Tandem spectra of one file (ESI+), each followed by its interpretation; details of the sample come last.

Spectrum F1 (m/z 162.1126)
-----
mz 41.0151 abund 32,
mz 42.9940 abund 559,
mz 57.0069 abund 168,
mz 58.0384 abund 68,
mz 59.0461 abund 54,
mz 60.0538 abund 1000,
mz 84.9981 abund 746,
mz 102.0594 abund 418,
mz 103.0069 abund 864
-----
Ion formula C7H16NO3+; adduct and structure open. A better scan would help confirm this. Some main peaks are unassigned, so the spectrum may be mixed. Observed at 18.5 min.

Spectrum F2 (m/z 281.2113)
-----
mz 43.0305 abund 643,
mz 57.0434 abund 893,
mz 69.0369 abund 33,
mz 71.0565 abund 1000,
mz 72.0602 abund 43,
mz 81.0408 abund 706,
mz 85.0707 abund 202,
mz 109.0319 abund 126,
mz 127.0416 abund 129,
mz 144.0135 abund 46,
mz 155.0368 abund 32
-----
Ion formula C17H29O3+; adduct and structure open. A better scan would help confirm this. Some main peaks are unassigned, so the spectrum may be mixed. Observed at 18.5 min.

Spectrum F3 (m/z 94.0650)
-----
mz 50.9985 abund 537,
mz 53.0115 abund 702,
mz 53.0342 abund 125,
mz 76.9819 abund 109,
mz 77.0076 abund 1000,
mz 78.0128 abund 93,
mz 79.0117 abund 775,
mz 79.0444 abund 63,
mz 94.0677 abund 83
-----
Ion formula probably C6H8N+. Some main peaks are unassigned, so the spectrum may be mixed. Observed at 18.1 min.

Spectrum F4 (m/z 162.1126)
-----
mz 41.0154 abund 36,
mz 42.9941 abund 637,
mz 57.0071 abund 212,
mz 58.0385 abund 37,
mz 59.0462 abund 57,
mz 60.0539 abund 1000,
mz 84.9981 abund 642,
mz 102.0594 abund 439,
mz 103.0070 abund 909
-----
Ion formula C7H16NO3+; adduct and structure open. A better scan would help confirm this. Some main peaks are unassigned, so the spectrum may be mixed. Observed at 19.0 min.

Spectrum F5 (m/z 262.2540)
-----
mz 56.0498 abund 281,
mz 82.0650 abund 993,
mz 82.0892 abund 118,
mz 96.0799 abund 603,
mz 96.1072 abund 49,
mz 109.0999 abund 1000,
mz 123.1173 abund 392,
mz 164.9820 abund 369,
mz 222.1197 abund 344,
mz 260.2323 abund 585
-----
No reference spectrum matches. Ranked ion formulas (unconfirmed): C18H32N+ (score 0.71, explains 61%). Assuming C18H32N+: fragment formulas: 123.1173 C9H15+, 109.0999 C8H13+, 96.0799 C6H10N+, 82.0650 C5H8N+, 56.0498 C3H6N+. Observed at 23.8 min.

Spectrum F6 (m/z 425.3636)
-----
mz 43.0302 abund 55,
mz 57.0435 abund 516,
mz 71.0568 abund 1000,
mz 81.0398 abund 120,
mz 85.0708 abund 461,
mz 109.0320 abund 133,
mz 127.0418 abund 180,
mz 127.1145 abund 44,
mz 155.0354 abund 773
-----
Ion formula probably C26H49O4+. A better scan would help confirm this. Some main peaks are unassigned, so the spectrum may be mixed. Observed at 17.9 min.

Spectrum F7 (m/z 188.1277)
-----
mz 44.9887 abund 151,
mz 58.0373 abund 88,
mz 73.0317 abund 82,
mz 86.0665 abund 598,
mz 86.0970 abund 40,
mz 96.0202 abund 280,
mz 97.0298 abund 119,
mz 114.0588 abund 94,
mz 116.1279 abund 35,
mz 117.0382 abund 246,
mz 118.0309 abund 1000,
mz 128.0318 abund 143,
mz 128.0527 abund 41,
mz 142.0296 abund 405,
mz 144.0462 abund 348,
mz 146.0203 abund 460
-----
Ion formula probably C9H18NO3+. A better scan would help confirm this. Some main peaks are unassigned, so the spectrum may be mixed. Observed at 18.8 min.

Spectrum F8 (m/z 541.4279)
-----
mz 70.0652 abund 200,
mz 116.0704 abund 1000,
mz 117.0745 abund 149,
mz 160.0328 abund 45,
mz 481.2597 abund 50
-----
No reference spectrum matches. Formula: undetermined. By mass alone: 116.0704 C5H10NO2+, 70.0652 C4H8N+. Possible markers: 70.0652 (proline immonium). Observed at 21.8 min.

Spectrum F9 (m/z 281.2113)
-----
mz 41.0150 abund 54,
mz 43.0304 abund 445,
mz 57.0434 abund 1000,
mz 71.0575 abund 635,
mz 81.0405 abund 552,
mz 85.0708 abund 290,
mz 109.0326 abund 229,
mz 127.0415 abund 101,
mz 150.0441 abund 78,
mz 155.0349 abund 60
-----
Ion formula C17H29O3+; adduct and structure open. A better scan would help confirm this. Some main peaks are unassigned, so the spectrum may be mixed. Observed at 19.0 min.

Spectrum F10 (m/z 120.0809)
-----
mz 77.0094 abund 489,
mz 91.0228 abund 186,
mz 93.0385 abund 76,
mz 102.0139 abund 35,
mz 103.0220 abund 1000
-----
Ion formula probably C8H10N+. Some main peaks are unassigned, so the spectrum may be mixed. Observed at 19.0 min.

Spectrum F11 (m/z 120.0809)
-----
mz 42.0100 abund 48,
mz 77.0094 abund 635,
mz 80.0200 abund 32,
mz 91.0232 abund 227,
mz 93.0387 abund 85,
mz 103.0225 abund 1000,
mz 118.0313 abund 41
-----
Ion formula probably C8H10N+. Some main peaks are unassigned, so the spectrum may be mixed. Observed at 18.5 min.

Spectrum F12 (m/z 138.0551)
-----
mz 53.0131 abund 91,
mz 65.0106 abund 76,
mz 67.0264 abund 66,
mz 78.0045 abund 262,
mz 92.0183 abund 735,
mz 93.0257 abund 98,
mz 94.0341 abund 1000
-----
Ion formula probably C7H8NO2+. Some main peaks are unassigned, so the spectrum may be mixed. Observed at 17.9 min.

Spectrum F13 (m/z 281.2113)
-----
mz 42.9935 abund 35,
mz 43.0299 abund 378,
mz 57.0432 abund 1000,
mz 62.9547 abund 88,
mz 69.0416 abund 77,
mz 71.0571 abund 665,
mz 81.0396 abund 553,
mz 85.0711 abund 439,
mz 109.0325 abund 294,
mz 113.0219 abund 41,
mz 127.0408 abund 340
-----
Ion formula C17H29O3+; adduct and structure open. A better scan would help confirm this. Some main peaks are unassigned, so the spectrum may be mixed. Observed at 17.9 min.

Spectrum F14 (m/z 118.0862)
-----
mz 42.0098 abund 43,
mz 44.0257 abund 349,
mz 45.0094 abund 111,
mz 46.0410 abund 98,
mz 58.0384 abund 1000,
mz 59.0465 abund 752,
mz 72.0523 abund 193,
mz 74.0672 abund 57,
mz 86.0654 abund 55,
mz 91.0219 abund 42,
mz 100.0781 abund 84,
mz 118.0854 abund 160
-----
Ion formula probably C5H12NO2+. Some main peaks are unassigned, so the spectrum may be mixed. Observed at 18.7 min.

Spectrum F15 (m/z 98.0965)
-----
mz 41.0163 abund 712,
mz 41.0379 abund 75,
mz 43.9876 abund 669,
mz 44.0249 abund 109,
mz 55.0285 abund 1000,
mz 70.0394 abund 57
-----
Ion formula probably C6H12N+. Some main peaks are unassigned, so the spectrum may be mixed. Observed at 18.8 min.

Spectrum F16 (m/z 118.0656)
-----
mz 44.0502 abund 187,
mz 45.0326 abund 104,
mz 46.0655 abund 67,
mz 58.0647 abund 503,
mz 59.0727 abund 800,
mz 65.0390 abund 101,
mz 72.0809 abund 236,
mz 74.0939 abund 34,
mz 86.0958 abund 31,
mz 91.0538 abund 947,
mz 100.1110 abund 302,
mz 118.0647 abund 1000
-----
Ion formula C8H8N+; adduct and structure open. Observed at 20.0 min.

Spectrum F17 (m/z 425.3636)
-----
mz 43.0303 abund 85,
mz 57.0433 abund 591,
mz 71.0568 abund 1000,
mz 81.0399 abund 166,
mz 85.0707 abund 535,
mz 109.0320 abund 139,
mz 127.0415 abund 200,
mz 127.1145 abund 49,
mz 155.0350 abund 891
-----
Ion formula C26H49O4+; adduct and structure open. A better scan would help confirm this. Some main peaks are unassigned, so the spectrum may be mixed. Observed at 18.5 min.

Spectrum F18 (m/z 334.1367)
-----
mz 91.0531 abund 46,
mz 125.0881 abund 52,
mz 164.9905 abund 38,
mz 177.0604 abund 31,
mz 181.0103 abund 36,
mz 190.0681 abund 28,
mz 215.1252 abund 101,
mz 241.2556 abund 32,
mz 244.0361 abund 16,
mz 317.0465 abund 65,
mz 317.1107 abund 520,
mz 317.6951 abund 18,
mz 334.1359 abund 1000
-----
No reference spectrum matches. Ranked ion formulas (unconfirmed): C18H22FNO2P+ (score 0.63, explains 62%). Precursor loses NH3 to 317.1107. Observed at 20.0 min.

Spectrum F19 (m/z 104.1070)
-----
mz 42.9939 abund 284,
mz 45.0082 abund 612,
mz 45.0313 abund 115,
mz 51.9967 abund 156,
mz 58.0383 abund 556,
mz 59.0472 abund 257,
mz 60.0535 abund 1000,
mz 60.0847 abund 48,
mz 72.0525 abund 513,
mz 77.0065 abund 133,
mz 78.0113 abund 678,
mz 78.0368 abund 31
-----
Ion formula C5H14NO+; adduct and structure open. A better scan would help confirm this. Some main peaks are unassigned, so the spectrum may be mixed. Observed at 18.0 min.

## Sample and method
Source: Homo sapiens
MS platform: 6545 Q-TOF LC/MS
Sample: dose: 10 uL injection; gradient duration: 120 min
Title: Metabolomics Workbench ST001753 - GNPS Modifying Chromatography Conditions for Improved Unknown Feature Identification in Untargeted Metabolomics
Keywords: GNPS
